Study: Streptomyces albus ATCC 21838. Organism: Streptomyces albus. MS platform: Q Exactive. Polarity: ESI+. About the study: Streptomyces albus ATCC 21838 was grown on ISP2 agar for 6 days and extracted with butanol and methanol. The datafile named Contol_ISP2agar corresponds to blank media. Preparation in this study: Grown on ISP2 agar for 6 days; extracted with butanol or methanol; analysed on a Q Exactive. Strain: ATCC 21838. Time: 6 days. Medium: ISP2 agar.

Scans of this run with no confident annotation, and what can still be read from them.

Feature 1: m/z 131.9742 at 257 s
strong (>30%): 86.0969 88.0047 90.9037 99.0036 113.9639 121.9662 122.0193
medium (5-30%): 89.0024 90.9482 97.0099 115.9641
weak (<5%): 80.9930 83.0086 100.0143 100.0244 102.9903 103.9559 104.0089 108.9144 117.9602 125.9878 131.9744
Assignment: Losses from the precursor: H2O to 113.9639. Formula: undetermined. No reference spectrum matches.

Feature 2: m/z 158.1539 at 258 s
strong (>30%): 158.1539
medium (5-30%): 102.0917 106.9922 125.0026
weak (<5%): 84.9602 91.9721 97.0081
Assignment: Likely formula C9H19NO ([M+H]+, ion C9H20NO+).
Assigned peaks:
- 102.0917: C5H12NO+ (loss of C4H8)
- 158.1539: precursor

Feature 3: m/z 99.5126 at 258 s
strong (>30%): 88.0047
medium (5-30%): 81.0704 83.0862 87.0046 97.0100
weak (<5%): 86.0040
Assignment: Formula: undetermined. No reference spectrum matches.

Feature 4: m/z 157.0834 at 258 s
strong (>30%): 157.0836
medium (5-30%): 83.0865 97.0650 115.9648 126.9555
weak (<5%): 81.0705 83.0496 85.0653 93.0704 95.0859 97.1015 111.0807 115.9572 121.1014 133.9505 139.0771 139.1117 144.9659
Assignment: Small ions: 85.0653 C5H9O+, 83.0496 C5H7O+. Formula: undetermined. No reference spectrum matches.

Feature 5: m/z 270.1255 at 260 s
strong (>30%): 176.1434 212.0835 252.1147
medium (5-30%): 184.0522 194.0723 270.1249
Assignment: Tentatively CCc1cccc(C)c1N(C(=O)CCl)C(C)CO (C14H20ClNO2, [M+H]+).
Assigned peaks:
- 176.1434: C12H18N+ (loss of C2H3ClO2)
- 184.0522: C9H11ClNO+ (loss of C5H10O)
- 212.0835: C11H15ClNO+ (loss of C3H6O)
- 252.1147: C14H19ClNO+ (loss of H2O)
- 270.1249: precursor
Candidates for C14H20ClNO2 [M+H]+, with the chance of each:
- CCc1cccc(C)c1N(C(=O)CCl)C(C)CO 0.68
- not listed 0.32

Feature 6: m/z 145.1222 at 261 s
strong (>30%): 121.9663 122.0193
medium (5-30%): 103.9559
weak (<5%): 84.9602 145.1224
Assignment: Ion formula probably C8H17O2+. Another ion of the same compound would help confirm this. Much of the strong signal is not assigned to this ion.

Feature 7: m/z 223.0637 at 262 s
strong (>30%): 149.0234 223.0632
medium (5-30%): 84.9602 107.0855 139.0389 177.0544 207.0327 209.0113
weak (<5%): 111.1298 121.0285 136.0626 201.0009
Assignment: Probably not a sample metabolite as such: calcium adduct ion, CaC10H15O3+.

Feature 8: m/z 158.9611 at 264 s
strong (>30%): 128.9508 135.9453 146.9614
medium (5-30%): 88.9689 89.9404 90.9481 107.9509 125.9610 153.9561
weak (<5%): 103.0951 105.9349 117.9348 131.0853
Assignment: Reads as inorganic or metal-containing ion.

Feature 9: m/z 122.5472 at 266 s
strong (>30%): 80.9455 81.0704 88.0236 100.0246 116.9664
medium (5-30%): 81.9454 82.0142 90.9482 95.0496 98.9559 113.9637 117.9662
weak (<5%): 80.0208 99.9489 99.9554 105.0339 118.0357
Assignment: Formula: undetermined. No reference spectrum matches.

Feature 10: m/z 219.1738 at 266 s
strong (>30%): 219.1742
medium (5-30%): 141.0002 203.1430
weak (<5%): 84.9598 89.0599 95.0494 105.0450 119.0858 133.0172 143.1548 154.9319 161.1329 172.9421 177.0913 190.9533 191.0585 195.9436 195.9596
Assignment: Ion formula C15H23O+; adduct and structure open.

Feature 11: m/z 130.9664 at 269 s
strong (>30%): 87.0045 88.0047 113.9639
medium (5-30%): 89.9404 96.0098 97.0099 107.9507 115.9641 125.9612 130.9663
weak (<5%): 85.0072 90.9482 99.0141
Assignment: Reads as inorganic or metal-containing ion.

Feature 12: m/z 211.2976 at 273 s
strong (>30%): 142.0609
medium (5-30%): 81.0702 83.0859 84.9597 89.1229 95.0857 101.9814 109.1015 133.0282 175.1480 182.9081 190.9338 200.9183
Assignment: Formula: undetermined. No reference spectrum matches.

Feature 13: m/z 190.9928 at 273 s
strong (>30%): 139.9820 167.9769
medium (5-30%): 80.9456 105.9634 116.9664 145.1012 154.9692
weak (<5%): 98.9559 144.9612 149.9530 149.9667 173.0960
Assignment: Reads as inorganic or metal-containing ion.

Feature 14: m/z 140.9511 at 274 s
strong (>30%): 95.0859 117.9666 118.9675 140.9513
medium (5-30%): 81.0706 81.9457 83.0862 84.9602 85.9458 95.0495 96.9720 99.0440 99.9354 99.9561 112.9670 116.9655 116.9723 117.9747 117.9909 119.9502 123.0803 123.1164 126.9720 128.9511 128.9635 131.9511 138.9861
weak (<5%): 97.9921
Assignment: Formula: undetermined. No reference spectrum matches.

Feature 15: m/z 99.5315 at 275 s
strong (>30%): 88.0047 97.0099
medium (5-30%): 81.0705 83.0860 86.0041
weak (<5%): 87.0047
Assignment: Formula: undetermined. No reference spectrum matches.
